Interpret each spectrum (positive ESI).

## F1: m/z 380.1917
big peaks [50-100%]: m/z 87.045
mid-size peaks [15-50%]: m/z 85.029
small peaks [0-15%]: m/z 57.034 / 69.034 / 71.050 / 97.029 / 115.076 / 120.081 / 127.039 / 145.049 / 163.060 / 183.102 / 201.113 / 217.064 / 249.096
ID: C16H30NO9+; most likely C16H26O9 as [M+NH4]+. No structure assigned. CE 27.5.
Peaks:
- 57.034 = C3H5O+
- 69.034 = C4H5O+
- 71.050 = C4H7O+
- 85.029 = C4H5O2+
- 87.045 = C4H7O2+
- 97.029 = C5H5O2+
- 115.076 = C6H11O2+
- 127.039 = C6H7O3+
- 145.049 = C6H9O4+
- 163.060 = C6H11O5+
- 183.102 = C10H15O3+
- 201.113 = C10H17O4+

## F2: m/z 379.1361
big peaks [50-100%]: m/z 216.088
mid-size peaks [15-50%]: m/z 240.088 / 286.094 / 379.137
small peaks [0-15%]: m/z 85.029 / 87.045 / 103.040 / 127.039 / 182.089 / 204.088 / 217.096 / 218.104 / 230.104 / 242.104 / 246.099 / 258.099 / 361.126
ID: C15H19N6O6+; most likely C15H18N6O6 as [M+H]+. No structure assigned. CE 27.5.
Peaks:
- 85.029 = C4H5O2+
- 87.045 = C4H7O2+
- 103.040 = C4H7O3+
- 127.039 = C6H7O3+
- 286.094 = C13H12N5O3+ (loss of C2H7NO3)
- 361.126 = C15H17N6O5+ (loss of H2O)
- 379.137 = C15H19N6O6+ (precursor)
Ranked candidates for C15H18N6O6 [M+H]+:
- COC(=O)NC(C(=O)O)C(O)Cc1c(C)nc2n(C)c3nc[nH]c3c(=O)n12 (in silico) 22%
- something else 78%

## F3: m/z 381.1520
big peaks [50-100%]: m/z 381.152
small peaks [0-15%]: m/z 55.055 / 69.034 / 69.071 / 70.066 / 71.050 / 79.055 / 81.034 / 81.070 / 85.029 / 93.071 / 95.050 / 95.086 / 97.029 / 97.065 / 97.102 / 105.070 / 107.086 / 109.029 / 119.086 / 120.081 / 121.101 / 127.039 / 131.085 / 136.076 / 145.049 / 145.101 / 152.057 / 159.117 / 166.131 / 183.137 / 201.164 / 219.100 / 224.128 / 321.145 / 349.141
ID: Precursor loses C6H10O5 to 219.100. By mass alone: 159.117 C12H15+, 145.101 C11H13+, 136.076 C8H10NO+, 127.039 C6H7O3+, 121.101 C9H13+, 120.081 C8H10N+, 119.086 C9H11+, 109.029 C6H5O2+, 107.086 C8H11+, 105.070 C8H9+, 97.102 C7H13+, 97.065 C6H9O+, 97.029 C5H5O2+, 95.086 C7H11+, 95.050 C6H7O+, 93.071 C7H9+, 85.029 C4H5O2+, 81.070 C6H9+, 81.034 C5H5O+, 79.055 C6H7+, 70.066 C4H8N+, 69.071 C5H9+, 69.034 C4H5O+. CE 27.5.

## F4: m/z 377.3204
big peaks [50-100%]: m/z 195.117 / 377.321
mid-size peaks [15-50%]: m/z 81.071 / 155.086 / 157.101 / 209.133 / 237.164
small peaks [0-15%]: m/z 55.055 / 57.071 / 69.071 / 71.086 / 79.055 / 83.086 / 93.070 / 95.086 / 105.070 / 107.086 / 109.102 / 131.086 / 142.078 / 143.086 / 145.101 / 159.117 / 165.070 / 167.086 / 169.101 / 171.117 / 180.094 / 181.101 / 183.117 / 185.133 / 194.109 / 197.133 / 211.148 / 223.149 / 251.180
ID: Tentative composition C28H41+. CE 27.5.
Peaks:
- 55.055 = C4H7+
- 57.071 = C4H9+
- 69.071 = C5H9+
- 71.086 = C5H11+
- 79.055 = C6H7+
- 81.071 = C6H9+
- 83.086 = C6H11+
- 93.070 = C7H9+
- 95.086 = C7H11+
- 105.070 = C8H9+
- 107.086 = C8H11+
- 109.102 = C8H13+
- 131.086 = C10H11+
- 143.086 = C11H11+
- 145.101 = C11H13+
- 155.086 = C12H11+
- 157.101 = C12H13+
- 159.117 = C12H15+
- 165.070 = C13H9+
- 167.086 = C13H11+
- 169.101 = C13H13+
- 171.117 = C13H15+
- 180.094 = C14H12+•
- 181.101 = C14H13+
- 183.117 = C14H15+
- 185.133 = C14H17+
- 195.117 = C15H15+
- 197.133 = C15H17+
- 209.133 = C16H17+
- 211.148 = C16H19+
- 223.149 = C17H19+
- 237.164 = C18H21+
- 251.180 = C19H23+
- 377.321 = C28H41+ (precursor)
Ranked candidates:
- Cc1c2c(cc3c1CCC1(C)C3CCC1C(C)C=CC(C)C(C)C)CCC=C2 as [M+H]+ 9%
- Cc1c2c(cc3c1C(O)CC1(C)C3CCC1C(C)CCC(C)C(C)C)CCC(O)C2 as [M+H-2H2O]+ (in silico) 3%
- something else 88%

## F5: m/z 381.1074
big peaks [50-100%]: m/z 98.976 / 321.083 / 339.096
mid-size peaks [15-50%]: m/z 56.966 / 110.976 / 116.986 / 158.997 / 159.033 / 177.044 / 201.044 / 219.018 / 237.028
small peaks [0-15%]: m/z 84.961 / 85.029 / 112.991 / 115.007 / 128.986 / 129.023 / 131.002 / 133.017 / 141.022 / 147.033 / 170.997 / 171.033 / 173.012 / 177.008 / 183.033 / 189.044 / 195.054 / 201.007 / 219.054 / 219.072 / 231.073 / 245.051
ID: Likely calcium adduct ion: CaC10H28NO9Cl+. CE 27.5.

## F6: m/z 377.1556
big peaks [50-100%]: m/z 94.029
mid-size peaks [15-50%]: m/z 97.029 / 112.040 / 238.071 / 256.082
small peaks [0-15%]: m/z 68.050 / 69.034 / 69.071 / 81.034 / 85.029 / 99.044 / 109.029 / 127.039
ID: C15H25N2O9+; most likely C15H24N2O9 as [M+H]+. No structure assigned. CE 27.5.
Peaks:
- 68.050 = C4H6N+
- 69.034 = C4H5O+
- 69.071 = C5H9+
- 81.034 = C5H5O+
- 85.029 = C4H5O2+
- 94.029 = C5H4NO+
- 97.029 = C5H5O2+
- 99.044 = C5H7O2+
- 109.029 = C6H5O2+
- 112.040 = C5H6NO2+
- 127.039 = C6H7O3+
- 256.082 = C11H14NO6+

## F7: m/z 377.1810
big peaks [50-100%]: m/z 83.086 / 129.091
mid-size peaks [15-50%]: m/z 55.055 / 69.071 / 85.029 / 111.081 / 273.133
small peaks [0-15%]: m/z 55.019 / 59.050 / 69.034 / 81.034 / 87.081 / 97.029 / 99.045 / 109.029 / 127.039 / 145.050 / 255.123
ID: Tentative composition C17H29O9+. CE 27.5.
Peaks:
- 55.019 = C3H3O+
- 55.055 = C4H7+
- 59.050 = C3H7O+
- 69.034 = C4H5O+
- 69.071 = C5H9+
- 81.034 = C5H5O+
- 83.086 = C6H11+
- 85.029 = C4H5O2+
- 87.081 = C5H11O+
- 97.029 = C5H5O2+
- 99.045 = C5H7O2+
- 109.029 = C6H5O2+
- 111.081 = C7H11O+
- 127.039 = C6H7O3+
- 129.091 = C7H13O2+
- 145.050 = C6H9O4+
- 255.123 = C13H19O5+
- 273.133 = C13H21O6+

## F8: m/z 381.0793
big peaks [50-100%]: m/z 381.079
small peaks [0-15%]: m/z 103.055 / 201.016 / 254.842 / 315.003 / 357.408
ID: Tentative composition C15H18NaO10+. CE 27.5.

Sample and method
Organism listed for the study: Melia azedarach
MS platform: Q Exactive
Dataset: Reference metabolome of Melia azedarach, several tissues, redundant spectra removed
